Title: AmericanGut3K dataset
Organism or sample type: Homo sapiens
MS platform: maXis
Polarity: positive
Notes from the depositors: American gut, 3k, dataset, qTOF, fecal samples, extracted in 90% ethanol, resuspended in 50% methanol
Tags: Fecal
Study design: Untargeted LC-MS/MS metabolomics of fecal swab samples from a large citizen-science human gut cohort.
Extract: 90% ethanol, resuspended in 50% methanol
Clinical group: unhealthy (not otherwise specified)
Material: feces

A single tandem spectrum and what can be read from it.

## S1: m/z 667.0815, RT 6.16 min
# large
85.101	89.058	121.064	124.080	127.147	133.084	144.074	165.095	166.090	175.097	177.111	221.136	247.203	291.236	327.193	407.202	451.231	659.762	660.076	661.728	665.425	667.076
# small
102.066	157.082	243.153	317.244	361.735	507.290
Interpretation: By mass alone: 127.147 C9H19+, 85.101 C6H13+.
